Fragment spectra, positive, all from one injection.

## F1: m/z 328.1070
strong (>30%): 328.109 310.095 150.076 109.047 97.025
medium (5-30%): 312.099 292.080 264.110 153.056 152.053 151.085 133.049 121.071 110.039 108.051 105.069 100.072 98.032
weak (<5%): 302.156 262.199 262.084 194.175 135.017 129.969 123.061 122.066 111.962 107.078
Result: Losses from the precursor: H2O to 310.095. tR 2.6 min.

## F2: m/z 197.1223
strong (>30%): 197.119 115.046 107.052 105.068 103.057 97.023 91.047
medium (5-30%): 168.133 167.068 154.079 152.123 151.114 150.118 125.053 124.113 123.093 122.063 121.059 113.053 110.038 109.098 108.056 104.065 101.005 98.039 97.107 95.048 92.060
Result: Low-mass fragments fit 124.113 C8H14N+. tR 0.9 min.

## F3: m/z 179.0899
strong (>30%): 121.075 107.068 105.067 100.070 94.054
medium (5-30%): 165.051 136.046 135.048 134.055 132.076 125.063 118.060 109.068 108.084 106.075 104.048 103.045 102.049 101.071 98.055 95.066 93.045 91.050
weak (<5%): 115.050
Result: Low-mass fragments fit 107.068 C4H11O3+, 101.071 C4H9N2O+. tR 3.9 min.

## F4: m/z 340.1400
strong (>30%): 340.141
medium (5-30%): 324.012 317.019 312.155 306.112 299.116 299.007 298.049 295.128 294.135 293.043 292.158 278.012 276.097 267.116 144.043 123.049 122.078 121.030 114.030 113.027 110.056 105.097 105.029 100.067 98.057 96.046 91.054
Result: Losses from the precursor: CH2O2 to 294.135. Low-mass fragments fit 96.046 C5H6NO+. tR 3.7 min.

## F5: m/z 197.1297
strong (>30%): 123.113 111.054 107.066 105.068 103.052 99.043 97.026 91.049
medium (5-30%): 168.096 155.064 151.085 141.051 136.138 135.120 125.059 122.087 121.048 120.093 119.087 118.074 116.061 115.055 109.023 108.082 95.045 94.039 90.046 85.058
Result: Low-mass fragments fit 108.082 C7H10N+. tR 1.6 min.

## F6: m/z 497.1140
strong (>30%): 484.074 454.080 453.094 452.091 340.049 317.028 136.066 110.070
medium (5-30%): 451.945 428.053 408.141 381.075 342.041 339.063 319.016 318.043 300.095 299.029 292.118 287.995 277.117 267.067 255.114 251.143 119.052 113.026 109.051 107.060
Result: Losses from the precursor: CH3NO to 452.091. tR 3.6 min.

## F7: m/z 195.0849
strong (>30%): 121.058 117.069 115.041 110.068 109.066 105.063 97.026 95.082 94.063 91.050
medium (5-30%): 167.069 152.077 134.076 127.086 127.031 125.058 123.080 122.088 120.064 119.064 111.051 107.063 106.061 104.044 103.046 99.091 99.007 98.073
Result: Losses from the precursor: HNCO to 152.077. Low-mass fragments fit 120.064 C4H10NO3+, 99.091 C5H11N2+. tR 3.0 min.

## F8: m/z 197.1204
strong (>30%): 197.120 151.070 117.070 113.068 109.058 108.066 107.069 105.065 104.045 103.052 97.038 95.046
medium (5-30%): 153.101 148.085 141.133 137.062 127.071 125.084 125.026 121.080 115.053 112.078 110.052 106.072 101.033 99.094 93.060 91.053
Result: Low-mass fragments fit 107.069 C4H11O3+. tR 3.2 min.

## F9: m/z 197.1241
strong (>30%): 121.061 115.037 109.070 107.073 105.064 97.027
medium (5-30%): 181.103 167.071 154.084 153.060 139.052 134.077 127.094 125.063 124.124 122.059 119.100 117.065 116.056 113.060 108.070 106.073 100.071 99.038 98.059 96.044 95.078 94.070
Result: No annotation. tR 2.8 min.

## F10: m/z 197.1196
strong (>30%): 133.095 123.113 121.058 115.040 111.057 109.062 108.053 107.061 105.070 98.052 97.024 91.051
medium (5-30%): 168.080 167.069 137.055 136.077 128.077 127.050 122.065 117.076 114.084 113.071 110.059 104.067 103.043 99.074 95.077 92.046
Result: Ion formula probably C11H17O3+. A better scan would help confirm this. Some main peaks are unassigned, so the spectrum may be mixed. tR 1.6 min.

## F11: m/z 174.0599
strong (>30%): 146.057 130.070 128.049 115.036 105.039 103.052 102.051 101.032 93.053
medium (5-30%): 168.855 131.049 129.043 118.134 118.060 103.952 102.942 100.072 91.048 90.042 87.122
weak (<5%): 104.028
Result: Losses from the precursor: CO2 to 130.070. tR 3.0 min.

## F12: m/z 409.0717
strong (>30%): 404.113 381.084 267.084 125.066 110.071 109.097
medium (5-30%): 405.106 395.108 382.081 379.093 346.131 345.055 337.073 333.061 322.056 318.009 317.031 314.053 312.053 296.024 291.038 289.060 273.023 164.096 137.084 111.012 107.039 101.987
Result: Losses from the precursor: CH2O2 + H2O to 345.055, C3H9NO2 to 318.009. tR 3.1 min.

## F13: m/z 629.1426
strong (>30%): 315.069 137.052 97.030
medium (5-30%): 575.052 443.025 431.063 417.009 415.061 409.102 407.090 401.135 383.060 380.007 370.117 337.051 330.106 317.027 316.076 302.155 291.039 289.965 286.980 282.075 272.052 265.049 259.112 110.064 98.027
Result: C22H29N8O10S2+; most likely C11H14N4O5S as [2M+H]+. No structure assigned. This ion alone may not settle the call. Confidence 0.74. tR 2.7 min.

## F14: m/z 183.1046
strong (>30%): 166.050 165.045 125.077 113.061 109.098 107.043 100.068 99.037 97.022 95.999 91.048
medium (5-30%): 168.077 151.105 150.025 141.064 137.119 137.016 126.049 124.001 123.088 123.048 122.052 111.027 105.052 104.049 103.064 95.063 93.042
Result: Low-mass fragments fit 113.061 C6H9O2+. tR 3.8 min.

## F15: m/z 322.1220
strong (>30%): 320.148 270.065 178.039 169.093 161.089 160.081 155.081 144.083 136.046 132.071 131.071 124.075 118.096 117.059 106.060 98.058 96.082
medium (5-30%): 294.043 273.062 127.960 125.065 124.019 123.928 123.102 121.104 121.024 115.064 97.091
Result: Low-mass fragments fit 118.096 C4H12N3O+, 96.082 C6H10N+. tR 2.9 min.

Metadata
Organism: Streptomyces
Acquired on: micrOTOF-Q II
Preparation in this study: Cultures in A1 liquid medium extracted with ethyl acetate; reverse phase C18 LC-MS on micrOTOF-Q II, electrospray positive mode.
Study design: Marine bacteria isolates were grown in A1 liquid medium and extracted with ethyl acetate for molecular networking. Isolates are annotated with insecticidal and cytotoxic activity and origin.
This injection: extract: ethyl acetate; material: bacterial culture extract; setting: deep sea; method: C18 reverse phase, ESI positive, micrOTOF-Q II; insecticidal activity class: C; medium: A1 liquid medium
Study: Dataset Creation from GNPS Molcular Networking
